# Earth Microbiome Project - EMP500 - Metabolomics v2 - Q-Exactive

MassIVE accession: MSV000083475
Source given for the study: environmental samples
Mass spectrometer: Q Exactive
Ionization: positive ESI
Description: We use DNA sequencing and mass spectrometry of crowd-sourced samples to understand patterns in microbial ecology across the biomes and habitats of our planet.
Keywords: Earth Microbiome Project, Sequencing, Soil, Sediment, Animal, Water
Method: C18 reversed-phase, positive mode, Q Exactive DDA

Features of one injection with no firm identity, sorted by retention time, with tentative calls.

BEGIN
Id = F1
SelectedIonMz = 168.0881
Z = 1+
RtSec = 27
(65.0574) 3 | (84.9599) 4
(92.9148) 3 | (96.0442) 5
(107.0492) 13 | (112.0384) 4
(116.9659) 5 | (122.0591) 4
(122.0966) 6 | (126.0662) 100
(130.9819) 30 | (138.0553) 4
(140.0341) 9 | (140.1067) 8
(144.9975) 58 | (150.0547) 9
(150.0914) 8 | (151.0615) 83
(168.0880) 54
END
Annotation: Ion C6H10N5O+, likely [M+H]+ of C6H9N5O; structure open. Likely class: Diazines. Estimated probability 0.86.
Chance of each structure for C6H9N5O [M+H]+: 0.46 2-(4-methyl-6-oxo-1H-pyrimidin-2-yl)guanidine, Cc1cc(=O)[nH]c(N=C(N)N)n1 | 0.10 2-amino-5,6,7,8-tetrahydro-3H-pteridin-4-one, Nc1nc2c(c(=O)[nH]1)NCCN2 | 0.44 not listed
Peak formulas, by exact mass: 168.0880 C6H10N5O+ precursor | 151.0615 C6H7N4O+ (loss of NH3) | 126.0662 C5H8N3O+ (loss of CH2N2)

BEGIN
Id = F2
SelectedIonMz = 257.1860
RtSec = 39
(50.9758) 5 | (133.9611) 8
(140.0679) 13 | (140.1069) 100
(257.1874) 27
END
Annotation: Ion C13H25N2O3+, likely [M+H]+ of C13H24N2O3; structure open. Estimated probability 0.82.
Peak formulas, by exact mass: 257.1874 C13H25N2O3+ precursor | 140.1069 C8H14NO+

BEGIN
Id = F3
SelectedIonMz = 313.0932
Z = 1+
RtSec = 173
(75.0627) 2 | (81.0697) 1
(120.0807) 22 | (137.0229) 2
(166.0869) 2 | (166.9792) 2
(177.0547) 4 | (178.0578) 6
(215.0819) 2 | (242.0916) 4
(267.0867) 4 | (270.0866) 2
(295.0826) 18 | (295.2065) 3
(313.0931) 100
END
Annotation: Ion C15H13N4O4+, likely [M+H]+ of C15H12N4O4; structure open. Estimated probability 0.79.
Peak formulas, by exact mass: 313.0931 C15H13N4O4+ precursor | 295.0826 C15H11N4O3+ (loss of H2O) | 270.0866 C14H12N3O3+ (loss of HNCO) | 267.0867 C14H11N4O2+ (loss of CH2O2) | 242.0916 C13H12N3O2+ (loss of C2HNO2) | 215.0819 C12H11N2O2+ (loss of C3H2N2O2) | 177.0547 C10H9O3+ | 137.0229 C7H5O3+

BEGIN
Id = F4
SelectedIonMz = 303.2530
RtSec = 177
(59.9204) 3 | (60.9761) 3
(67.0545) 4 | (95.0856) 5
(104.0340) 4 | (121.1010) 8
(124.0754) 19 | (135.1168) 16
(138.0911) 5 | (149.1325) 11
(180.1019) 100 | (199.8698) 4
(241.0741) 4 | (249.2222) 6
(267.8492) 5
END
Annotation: Composition C17H35O4+; not identified further. This scan alone may not settle the call. Much of the strong signal is not assigned to this ion.

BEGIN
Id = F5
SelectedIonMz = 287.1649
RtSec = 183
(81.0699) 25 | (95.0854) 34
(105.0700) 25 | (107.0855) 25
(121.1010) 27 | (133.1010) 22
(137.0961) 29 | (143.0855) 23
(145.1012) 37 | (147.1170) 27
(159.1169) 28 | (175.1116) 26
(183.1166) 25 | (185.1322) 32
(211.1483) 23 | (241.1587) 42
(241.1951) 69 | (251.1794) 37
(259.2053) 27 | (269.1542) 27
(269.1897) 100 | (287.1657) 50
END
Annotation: Composition C18H23O3+; not identified further. Estimated probability 0.98.
Peak formulas, by exact mass: 287.1657 C18H23O3+ precursor | 269.1542 C18H21O2+ (loss of H2O) | 241.1587 C17H21O+ (loss of CH2O2) | 211.1483 C16H19+ (loss of C2H4O3) | 185.1322 C14H17+ | 183.1166 C14H15+ | 175.1116 C12H15O+ | 159.1169 C12H15+ | 147.1170 C11H15+ | 145.1012 C11H13+ | 143.0855 C11H11+ | 137.0961 C9H13O+ | 133.1010 C10H13+ | 107.0855 C8H11+ | 105.0700 C8H9+ | 95.0854 C7H11+ | 81.0699 C6H9+

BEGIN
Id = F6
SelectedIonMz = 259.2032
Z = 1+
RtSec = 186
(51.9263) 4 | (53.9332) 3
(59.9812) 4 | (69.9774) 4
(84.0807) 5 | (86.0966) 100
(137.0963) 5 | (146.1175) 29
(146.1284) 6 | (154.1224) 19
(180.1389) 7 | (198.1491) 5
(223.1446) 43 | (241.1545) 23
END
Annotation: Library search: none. Formula: undetermined. By mass alone: 154.1224 C9H16NO+, 146.1175 C7H16NO2+, 86.0966 C5H12N+. Often a marker: 86.0966 (leucine or isoleucine immonium); isomers are possible.

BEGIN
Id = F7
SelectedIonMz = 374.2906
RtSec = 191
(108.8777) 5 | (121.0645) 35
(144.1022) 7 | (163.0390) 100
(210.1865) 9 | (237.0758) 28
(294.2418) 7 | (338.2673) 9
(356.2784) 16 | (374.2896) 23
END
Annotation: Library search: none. Formula: undetermined. By mass alone: 144.1022 C7H14NO2+, 121.0645 C8H9O+.

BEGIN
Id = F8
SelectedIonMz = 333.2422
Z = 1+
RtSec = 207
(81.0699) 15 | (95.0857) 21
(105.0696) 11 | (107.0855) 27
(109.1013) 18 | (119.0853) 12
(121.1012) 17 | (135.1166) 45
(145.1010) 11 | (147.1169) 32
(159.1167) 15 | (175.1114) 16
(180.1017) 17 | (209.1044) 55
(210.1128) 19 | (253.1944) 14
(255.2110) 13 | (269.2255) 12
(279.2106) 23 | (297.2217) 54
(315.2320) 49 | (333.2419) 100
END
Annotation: Ion C21H33O3+, likely [M+H]+ of C21H32O3; structure open. Estimated probability 0.79.
Chance of each structure for C21H32O3 [M+H]+: 0.17 Alfaxalone, CC(=O)C1CCC2C3CCC4CC(O)CCC4(C)C3C(=O)CC12C | 0.10 CC(=O)C1CCC2C3CCC4CC(O)CCC4(C)C3C3OC3C12C | 0.07 CC(=O)C1CCC2C3CC=C4CC(O)CCC4(C)C3CCC12CO | 0.04 17alpha-hydroxypregnenolone, CC(=O)C1(O)CCC2C3CC=C4CC(O)CCC4(C)C3CCC21C | 0.04 5beta-dihydrodeoxycorticosterone, CC12CCC(=O)CC1CCC1C2CCC2(C)C(C(=O)CO)CCC12 | 0.58 not listed
Peak formulas, by exact mass: 333.2419 C21H33O3+ precursor | 315.2320 C21H31O2+ (loss of H2O) | 297.2217 C21H29O+ (loss of 2 H2O) | 279.2106 C21H27+ (loss of 3 H2O) | 269.2255 C20H29+ (loss of CH2O2 + H2O) | 255.2110 C19H27+ (loss of C2H6O3) | 253.1944 C19H25+ (loss of C2H8O3) | 175.1114 C12H15O+ | 159.1167 C12H15+ | 147.1169 C11H15+ | 145.1010 C11H13+ | 119.0853 C9H11+ | 109.1013 C8H13+ | 107.0855 C8H11+ | 105.0696 C8H9+ | 95.0857 C7H11+ | 81.0699 C6H9+

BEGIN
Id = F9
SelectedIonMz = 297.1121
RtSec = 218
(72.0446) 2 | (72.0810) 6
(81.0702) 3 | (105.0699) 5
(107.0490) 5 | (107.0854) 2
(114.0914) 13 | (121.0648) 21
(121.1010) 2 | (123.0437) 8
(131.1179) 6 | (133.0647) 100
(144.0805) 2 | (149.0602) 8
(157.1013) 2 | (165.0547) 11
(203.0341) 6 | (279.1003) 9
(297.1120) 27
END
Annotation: Composition C18H17O4+; not identified further. Estimated probability 1.00.
Chance of each structure for C18H18O5 [M+H-H2O]+: 0.24 4-Hydroxyenterolactone, O=C1OCC(Cc2cccc(O)c2)C1Cc1ccc(O)c(O)c1 | 0.20 5-Hydroxyenterolactone, O=C1OCC(Cc2cccc(O)c2)C1Cc1cc(O)cc(O)c1 | 0.09 6-Hydroxyenterolactone, O=C1OCC(Cc2cccc(O)c2)C1Cc1cc(O)ccc1O | 0.04 2-Hydroxyenterolactone, O=C1OCC(Cc2cccc(O)c2)C1Cc1cccc(O)c1O | 0.43 not listed
Peak formulas, by exact mass: 297.1120 C18H17O4+ precursor | 203.0341 C11H7O4+ (loss of C7H10) | 165.0547 C9H9O3+ | 149.0602 C9H9O2+ | 133.0647 C9H9O+ | 123.0437 C7H7O2+ | 121.0648 C8H9O+ | 107.0490 C7H7O+ | 105.0699 C8H9+

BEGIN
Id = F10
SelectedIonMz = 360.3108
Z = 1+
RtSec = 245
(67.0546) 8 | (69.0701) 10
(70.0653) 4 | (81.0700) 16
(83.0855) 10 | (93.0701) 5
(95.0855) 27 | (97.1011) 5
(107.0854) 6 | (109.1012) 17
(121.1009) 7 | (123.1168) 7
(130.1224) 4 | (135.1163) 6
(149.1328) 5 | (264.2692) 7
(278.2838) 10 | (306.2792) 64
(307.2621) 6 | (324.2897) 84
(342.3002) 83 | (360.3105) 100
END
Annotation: Ion C20H42NO4+, likely [M+H]+ of C20H41NO4; structure open. Likely class: Sphingolipids. Estimated probability 0.95.
Peak formulas, by exact mass: 360.3105 C20H42NO4+ precursor | 342.3002 C20H40NO3+ (loss of H2O) | 324.2897 C20H38NO2+ (loss of 2 H2O) | 307.2621 C20H35O2+ (loss of 2 H2O + NH3) | 306.2792 C20H36NO+ (loss of 3 H2O) | 278.2838 C19H36N+ (loss of CH6O4) | 264.2692 C18H34N+ (loss of C2H8O4) | 149.1328 C11H17+ | 130.1224 C7H16NO+ | 123.1168 C9H15+ | 109.1012 C8H13+ | 107.0854 C8H11+ | 97.1011 C7H13+ | 95.0855 C7H11+ | 93.0701 C7H9+ | 83.0855 C6H11+ | 81.0700 C6H9+ | 70.0653 C4H8N+ | 69.0701 C5H9+ | 67.0546 C5H7+

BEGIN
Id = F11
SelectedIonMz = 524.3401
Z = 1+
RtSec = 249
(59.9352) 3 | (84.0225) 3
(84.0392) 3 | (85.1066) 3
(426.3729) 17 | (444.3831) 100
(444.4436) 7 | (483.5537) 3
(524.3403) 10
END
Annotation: Ion formula probably C29H50NO5S+. Estimated probability 0.82.
Peak formulas, by exact mass: 524.3403 C29H50NO5S+ precursor | 444.3831 C29H50NO2+ (loss of SO3) | 426.3729 C29H48NO+ (loss of H2O4S)

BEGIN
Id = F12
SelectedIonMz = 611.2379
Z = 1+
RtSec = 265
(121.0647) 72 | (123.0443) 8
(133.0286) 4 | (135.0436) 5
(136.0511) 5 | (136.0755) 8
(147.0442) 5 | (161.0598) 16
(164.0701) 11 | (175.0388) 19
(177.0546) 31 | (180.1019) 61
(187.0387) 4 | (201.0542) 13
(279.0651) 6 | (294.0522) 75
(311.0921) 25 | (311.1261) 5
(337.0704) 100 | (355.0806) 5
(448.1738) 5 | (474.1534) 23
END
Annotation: Tentatively COc1cc(C=CC(=O)NCCc2ccc(O)cc2)cc2c1OC(c1ccc(O)c(O)c1)C2C(=O)NCCc1ccc(O)cc1 or a related isomer (C35H34N2O8, [M+H]+). Estimated probability 0.52.
Peak formulas, by exact mass: 474.1534 C27H24NO7+ | 355.0806 C19H15O7+ | 337.0704 C19H13O6+ | 311.0921 C18H15O5+ | 294.0522 C17H10O5+• | 279.0651 C17H11O4+ | 201.0542 C12H9O3+ | 187.0387 C11H7O3+ | 180.1019 C10H14NO2+ | 177.0546 C10H9O3+ | 175.0388 C10H7O3+ | 164.0701 C9H10NO2+ | 161.0598 C10H9O2+ | 147.0442 C9H7O2+ | 136.0755 C8H10NO+ | 135.0436 C8H7O2+ | 133.0286 C8H5O2+ | 123.0443 C7H7O2+ | 121.0647 C8H9O+

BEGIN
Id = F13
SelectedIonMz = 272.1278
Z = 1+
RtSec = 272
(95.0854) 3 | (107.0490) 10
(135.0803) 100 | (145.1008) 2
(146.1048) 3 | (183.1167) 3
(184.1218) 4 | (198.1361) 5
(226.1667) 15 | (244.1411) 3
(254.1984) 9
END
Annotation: Ion formula probably C16H18NO3+. Estimated probability 0.87.
Peak formulas, by exact mass: 135.0803 C9H11O+ | 107.0490 C7H7O+

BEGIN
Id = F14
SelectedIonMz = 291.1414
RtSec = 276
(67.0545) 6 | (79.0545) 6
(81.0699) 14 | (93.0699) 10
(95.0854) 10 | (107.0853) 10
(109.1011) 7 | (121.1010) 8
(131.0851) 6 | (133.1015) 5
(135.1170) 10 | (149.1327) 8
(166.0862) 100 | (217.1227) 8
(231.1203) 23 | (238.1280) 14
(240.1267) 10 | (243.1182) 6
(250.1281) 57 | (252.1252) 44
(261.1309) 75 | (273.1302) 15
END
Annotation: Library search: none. Formula: undetermined. Mass differences fit H2O to 273.1302, CH2O to 261.1309, C2H4O2 to 231.1203. By mass alone: 166.0862 C9H12NO2+, 149.1327 C11H17+, 133.1015 C10H13+, 131.0851 C10H11+, 109.1011 C8H13+, 107.0853 C8H11+, 95.0854 C7H11+, 93.0699 C7H9+, 81.0699 C6H9+, 79.0545 C6H7+, 67.0545 C5H7+.

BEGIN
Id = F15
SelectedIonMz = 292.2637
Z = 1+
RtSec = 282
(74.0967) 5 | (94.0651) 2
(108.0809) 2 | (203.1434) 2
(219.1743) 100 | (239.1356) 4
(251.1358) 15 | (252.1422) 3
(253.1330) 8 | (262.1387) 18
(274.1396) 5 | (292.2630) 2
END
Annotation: Ion formula probably C19H34NO+. This scan alone may not settle the call. Estimated probability 0.77.
Peak formulas, by exact mass: 292.2630 C19H34NO+ precursor | 219.1743 C15H23O+ (loss of C4H11N) | 74.0967 C4H12N+

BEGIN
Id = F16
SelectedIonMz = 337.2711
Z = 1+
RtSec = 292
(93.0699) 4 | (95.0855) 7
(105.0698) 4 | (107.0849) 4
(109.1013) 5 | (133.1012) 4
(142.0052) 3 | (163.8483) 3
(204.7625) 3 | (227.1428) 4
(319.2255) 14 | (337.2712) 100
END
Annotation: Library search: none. Formula: undetermined. By mass alone: 133.1012 C10H13+, 109.1013 C8H13+, 105.0698 C8H9+, 95.0855 C7H11+, 93.0699 C7H9+.

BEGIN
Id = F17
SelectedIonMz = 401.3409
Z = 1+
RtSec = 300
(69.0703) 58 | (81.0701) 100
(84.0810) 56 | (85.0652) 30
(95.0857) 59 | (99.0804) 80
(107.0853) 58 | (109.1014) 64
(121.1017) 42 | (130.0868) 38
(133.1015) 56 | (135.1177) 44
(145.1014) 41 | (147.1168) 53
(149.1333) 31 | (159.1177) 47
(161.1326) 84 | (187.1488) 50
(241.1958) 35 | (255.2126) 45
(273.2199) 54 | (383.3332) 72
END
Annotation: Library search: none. Formula: undetermined. By mass alone: 161.1326 C12H17+, 147.1168 C11H15+, 145.1014 C11H13+, 133.1015 C10H13+, 109.1014 C8H13+, 107.0853 C8H11+, 99.0804 C6H11O+, 95.0857 C7H11+, 85.0652 C5H9O+, 84.0810 C5H10N+, 81.0701 C6H9+, 69.0703 C5H9+. Often a marker: 84.0810 (lysine or pipecolate immonium); isomers are possible.

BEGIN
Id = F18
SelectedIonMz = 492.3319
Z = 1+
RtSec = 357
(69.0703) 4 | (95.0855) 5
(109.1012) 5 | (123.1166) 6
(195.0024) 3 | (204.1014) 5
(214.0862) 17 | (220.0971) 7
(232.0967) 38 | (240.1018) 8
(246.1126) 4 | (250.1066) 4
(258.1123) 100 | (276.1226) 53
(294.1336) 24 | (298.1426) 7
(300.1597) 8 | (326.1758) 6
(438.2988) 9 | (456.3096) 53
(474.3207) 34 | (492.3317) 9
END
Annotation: Tentatively Mortieridinone, CCC(C)CC(C)C=C(C)C1OC(c2c(O)c(C3(O)CCC(O)CC3O)cn(C)c2=O)CCC1C (C28H45NO6, [M+H]+). Estimated probability 0.69.
Chance of each structure for C28H45NO6 [M+H]+: 0.69 Mortieridinone, CCC(C)CC(C)C=C(C)C1OC(c2c(O)c(C3(O)CCC(O)CC3O)cn(C)c2=O)CCC1C | 0.31 not listed
Peak formulas, by exact mass: 492.3317 C28H46NO6+ precursor | 474.3207 C28H44NO5+ (loss of H2O) | 456.3096 C28H42NO4+ (loss of 2 H2O) | 438.2988 C28H40NO3+ (loss of 3 H2O) | 294.1336 C15H20NO5+ | 276.1226 C15H18NO4+ | 258.1123 C15H16NO3+ | 246.1126 C14H16NO3+ | 240.1018 C15H14NO2+ | 232.0967 C13H14NO3+ | 220.0971 C12H14NO3+ | 214.0862 C13H12NO2+ | 204.1014 C12H14NO2+ | 123.1166 C9H15+ | 109.1012 C8H13+ | 95.0855 C7H11+

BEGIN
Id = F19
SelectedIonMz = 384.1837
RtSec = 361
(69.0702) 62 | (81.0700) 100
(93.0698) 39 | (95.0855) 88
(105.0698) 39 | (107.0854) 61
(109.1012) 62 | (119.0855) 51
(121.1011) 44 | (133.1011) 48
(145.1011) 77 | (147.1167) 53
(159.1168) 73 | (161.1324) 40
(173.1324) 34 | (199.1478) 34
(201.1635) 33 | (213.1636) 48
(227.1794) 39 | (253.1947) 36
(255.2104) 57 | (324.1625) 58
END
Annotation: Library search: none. Formula candidates: C19H30NO5S+ (score 0.56, explains 91%); C22H27ClN3O+ (score 0.42, explains 95%). The first would be C19H29NO5S as [M+H]+. If C19H30NO5S+: peaks explained: 324.1625 C17H26NO3S+, 227.1794 C17H23+, 213.1636 C16H21+, 201.1635 C15H21+, 199.1478 C15H19+, 173.1324 C13H17+, 161.1324 C12H17+, 159.1168 C12H15+, 147.1167 C11H15+, 145.1011 C11H13+, 133.1011 C10H13+, 119.0855 C9H11+, 109.1012 C8H13+, 107.0854 C8H11+, 105.0698 C8H9+, 95.0855 C7H11+, 93.0698 C7H9+, 81.0700 C6H9+, 69.0702 C5H9+. Mass differences fit C2H4O2 to 324.1625.

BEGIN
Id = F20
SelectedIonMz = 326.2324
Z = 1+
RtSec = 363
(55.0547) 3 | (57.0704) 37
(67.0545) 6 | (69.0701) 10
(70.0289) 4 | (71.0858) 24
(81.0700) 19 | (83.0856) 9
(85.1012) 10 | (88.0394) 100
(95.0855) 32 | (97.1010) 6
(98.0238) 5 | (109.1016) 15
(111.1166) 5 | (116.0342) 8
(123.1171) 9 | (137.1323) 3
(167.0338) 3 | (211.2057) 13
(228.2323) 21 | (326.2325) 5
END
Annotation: Tentatively N-Myristoyl Aspartic acid, CCCCCCCCCCCCCC(=O)NC(CC(=O)O)C(=O)O or a related isomer (C18H33NO5, [M+H-H2O]+). Likely class: Carboxylic acids and derivatives. Estimated probability 0.62.
Chance of each structure: 0.62 N-Myristoyl Aspartic acid, CCCCCCCCCCCCCC(=O)NC(CC(=O)O)C(=O)O as [M+H-H2O]+ | 0.06 N-[(3S)-2,5-dioxooxolan-3-yl]tetradecanamide, CCCCCCCCCCCCCC(=O)NC1CC(=O)OC1=O as [M+H]+ | 0.32 not listed
Peak formulas, by exact mass: 326.2325 C18H32NO4+ precursor | 228.2323 C14H30NO+ (loss of C4H2O3) | 211.2057 C14H27O+ | 123.1171 C9H15+ | 116.0342 C4H6NO3+ | 111.1166 C8H15+ | 109.1016 C8H13+ | 98.0238 C4H4NO2+ | 97.1010 C7H13+ | 95.0855 C7H11+ | 88.0394 C3H6NO2+ | 85.1012 C6H13+ | 83.0856 C6H11+ | 81.0700 C6H9+ | 71.0858 C5H11+ | 69.0701 C5H9+ | 67.0545 C5H7+ | 57.0704 C4H9+

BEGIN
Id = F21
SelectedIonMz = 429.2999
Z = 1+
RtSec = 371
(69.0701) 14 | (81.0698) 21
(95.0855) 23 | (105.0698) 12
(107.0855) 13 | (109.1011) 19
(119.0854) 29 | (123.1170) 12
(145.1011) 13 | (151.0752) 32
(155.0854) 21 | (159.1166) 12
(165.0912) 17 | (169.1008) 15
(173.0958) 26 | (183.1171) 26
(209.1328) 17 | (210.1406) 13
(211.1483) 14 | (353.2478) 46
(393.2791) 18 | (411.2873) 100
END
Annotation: Composition C27H41O4+; not identified further. Likely class: Steroids and steroid derivatives. Estimated probability 1.00.
Peak formulas, by exact mass: 393.2791 C27H37O2+ (loss of 2 H2O) | 353.2478 C24H33O2+ (loss of C3H8O2) | 211.1483 C16H19+ | 210.1406 C16H18+• | 209.1328 C16H17+ | 183.1171 C14H15+ | 173.0958 C12H13O+ | 169.1008 C13H13+ | 165.0912 C10H13O2+ | 159.1166 C12H15+ | 155.0854 C12H11+ | 151.0752 C9H11O2+ | 145.1011 C11H13+ | 123.1170 C9H15+ | 119.0854 C9H11+ | 109.1011 C8H13+ | 107.0855 C8H11+ | 105.0698 C8H9+ | 95.0855 C7H11+ | 81.0698 C6H9+ | 69.0701 C5H9+

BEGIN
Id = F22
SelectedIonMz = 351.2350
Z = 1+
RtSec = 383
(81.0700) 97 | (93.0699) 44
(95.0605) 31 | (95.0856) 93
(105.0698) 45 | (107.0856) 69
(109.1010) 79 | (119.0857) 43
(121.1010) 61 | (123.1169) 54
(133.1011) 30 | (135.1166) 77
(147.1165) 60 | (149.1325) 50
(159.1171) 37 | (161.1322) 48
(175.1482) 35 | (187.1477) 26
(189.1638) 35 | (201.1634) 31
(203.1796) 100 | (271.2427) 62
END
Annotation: Ion formula probably C21H35O2S+. Estimated probability 0.54.
Peak formulas, by exact mass: 271.2427 C20H31+ (loss of CH4O2S) | 203.1796 C15H23+ | 201.1634 C15H21+ | 189.1638 C14H21+ | 187.1477 C14H19+ | 175.1482 C13H19+ | 161.1322 C12H17+ | 159.1171 C12H15+ | 149.1325 C11H17+ | 147.1165 C11H15+ | 133.1011 C10H13+ | 123.1169 C9H15+ | 119.0857 C9H11+ | 109.1010 C8H13+ | 107.0856 C8H11+ | 105.0698 C8H9+ | 95.0856 C7H11+ | 93.0699 C7H9+ | 81.0700 C6H9+
